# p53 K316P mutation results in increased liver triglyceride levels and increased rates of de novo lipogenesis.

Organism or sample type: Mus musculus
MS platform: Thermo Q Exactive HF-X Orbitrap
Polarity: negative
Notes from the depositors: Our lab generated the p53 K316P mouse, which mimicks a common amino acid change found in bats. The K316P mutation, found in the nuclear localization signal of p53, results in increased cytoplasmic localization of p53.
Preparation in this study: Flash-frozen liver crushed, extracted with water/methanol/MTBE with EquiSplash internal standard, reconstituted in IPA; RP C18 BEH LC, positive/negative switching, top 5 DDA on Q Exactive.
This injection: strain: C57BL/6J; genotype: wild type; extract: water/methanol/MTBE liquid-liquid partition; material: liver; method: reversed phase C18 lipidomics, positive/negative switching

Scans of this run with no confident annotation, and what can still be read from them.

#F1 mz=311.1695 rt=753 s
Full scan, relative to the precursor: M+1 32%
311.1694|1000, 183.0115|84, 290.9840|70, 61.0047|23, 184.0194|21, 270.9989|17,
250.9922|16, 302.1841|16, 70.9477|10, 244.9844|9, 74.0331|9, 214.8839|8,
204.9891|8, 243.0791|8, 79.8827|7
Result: Likely formula C17H28O3S ([M-H]-, ion C17H27O3S-).

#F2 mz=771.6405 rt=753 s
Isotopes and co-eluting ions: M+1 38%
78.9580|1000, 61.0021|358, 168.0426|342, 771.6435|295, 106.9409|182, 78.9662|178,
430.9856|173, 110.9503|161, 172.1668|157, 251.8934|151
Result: Ion formula probably C44H88N2O6P-. This scan alone may not settle the call.

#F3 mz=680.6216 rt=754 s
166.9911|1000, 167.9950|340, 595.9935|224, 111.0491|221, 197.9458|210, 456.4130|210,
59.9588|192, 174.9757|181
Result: Ion formula probably C42H82NO5-. This scan alone may not settle the call. Much of the strong signal is not assigned to this ion. The spectrum may be mixed.

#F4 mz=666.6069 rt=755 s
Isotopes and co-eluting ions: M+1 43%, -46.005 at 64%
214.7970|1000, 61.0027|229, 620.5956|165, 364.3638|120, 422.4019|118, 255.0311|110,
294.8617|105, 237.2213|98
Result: Ion formula probably C41H80NO5-. This scan alone may not settle the call. Much of the strong signal is not assigned to this ion.

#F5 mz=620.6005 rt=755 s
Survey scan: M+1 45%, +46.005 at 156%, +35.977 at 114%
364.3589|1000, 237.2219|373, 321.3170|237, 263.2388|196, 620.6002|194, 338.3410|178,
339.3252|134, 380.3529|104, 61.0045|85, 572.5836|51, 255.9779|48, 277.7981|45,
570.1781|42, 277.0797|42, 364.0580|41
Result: Tentatively the lipid Cer 40:1;O2 (C40H79NO3, [M-H]-). This ion alone may not settle the call. (p = 0.52).
Peak formulas, by exact mass: m/z 263.2388 C18H31O-; m/z 321.3170 C22H41O-; m/z 364.3589 C24H46NO-; m/z 620.6002 C40H78NO3- precursor

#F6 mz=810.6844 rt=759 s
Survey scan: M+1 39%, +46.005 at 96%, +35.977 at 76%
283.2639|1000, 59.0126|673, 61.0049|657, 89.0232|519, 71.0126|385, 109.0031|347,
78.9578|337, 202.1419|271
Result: Ion formula probably C48H92NO8-. This scan alone may not settle the call.

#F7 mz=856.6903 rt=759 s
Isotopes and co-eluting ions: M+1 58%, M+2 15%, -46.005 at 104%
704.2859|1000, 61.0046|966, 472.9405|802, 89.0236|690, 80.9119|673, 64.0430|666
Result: Ion formula probably C49H94NO10-. Much of the strong signal is not assigned to this ion.

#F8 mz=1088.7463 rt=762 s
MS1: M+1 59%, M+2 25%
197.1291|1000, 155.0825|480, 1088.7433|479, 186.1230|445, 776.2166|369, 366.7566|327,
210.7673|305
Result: Ion formula probably C55H98N11O11-. (p = 0.63).
Peak formulas, by exact mass: m/z 155.0825 C7H11N2O2-; m/z 197.1291 C8H15N5O-•; m/z 1088.7433 C55H98N11O11- precursor

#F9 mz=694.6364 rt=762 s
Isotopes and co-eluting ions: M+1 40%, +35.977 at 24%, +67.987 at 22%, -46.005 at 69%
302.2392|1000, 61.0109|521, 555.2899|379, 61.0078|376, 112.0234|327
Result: Ion formula probably C43H84NO5-. This scan alone may not settle the call. Much of the strong signal is not assigned to this ion.

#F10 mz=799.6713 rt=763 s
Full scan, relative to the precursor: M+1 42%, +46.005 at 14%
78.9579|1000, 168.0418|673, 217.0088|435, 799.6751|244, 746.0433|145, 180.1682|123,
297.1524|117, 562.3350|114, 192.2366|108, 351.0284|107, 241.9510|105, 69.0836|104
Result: Ion formula probably C46H92N2O6P-.

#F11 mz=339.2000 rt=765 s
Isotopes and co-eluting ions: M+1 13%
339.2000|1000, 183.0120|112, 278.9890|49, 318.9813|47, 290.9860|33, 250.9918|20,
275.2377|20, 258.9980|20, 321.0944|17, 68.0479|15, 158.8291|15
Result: Likely formula C19H32O3S ([M-H]-, ion C19H31O3S-).

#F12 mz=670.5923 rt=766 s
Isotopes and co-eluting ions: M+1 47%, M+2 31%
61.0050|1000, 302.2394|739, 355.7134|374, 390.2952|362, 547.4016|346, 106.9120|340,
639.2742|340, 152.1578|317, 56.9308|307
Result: Composition C41H81ClNO3-; not identified further. This ion alone may not settle the call. Much of the strong signal is not assigned to this ion.

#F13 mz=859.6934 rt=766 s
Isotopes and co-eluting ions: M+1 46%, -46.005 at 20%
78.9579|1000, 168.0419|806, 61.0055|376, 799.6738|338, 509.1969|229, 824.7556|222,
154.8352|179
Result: Ion formula probably C48H96N2O8P-.

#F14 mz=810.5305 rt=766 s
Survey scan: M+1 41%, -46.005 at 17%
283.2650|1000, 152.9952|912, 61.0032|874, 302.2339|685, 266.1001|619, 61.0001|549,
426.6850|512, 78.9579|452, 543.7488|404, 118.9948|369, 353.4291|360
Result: Ion formula probably C44H77NO10P-.

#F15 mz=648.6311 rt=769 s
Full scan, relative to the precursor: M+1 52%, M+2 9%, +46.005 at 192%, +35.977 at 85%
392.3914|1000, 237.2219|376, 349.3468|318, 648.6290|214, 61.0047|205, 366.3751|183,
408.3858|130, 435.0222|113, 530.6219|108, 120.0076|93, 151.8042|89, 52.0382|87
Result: Ion formula probably C42H82NO3-. This ion alone may not settle the call. (p = 0.83).
Peak formulas, by exact mass: m/z 366.3751 C24H48NO-; m/z 392.3914 C26H50NO-; m/z 408.3858 C26H50NO2-; m/z 648.6290 C42H82NO3- precursor

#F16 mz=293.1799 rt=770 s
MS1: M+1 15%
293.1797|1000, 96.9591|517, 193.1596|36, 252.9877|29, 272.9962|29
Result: Likely formula C14H30O4S ([M-H]-, ion C14H29O4S-).

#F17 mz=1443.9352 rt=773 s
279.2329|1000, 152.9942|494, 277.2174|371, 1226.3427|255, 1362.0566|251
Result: Likely the lipid CL 72:10 (C81H138O17P2, [M-H]-). (p = 0.78).
Peak formulas, by exact mass: m/z 277.2174 C18H29O2-; m/z 279.2329 C18H31O2-

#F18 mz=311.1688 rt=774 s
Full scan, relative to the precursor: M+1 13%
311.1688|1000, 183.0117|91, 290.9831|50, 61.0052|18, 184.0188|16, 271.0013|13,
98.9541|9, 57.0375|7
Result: Composition C17H27O3S-; not identified further.

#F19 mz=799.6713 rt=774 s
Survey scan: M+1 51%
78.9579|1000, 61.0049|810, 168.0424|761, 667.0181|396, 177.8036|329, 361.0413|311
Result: Ion formula probably C46H92N2O6P-.

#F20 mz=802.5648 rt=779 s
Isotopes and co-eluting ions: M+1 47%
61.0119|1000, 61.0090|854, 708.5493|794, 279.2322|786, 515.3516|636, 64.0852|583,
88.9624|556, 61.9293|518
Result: Ion formula probably C43H81NO10P-. This scan alone may not settle the call.

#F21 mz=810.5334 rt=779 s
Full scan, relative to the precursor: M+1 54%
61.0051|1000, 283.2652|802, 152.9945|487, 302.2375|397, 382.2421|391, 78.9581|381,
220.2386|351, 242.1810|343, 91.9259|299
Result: Ion formula probably C44H77NO10P-. This scan alone may not settle the call.

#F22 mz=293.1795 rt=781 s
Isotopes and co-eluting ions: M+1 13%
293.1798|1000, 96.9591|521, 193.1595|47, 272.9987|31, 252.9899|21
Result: Likely formula C14H30O4S ([M-H]-, ion C14H29O4S-).
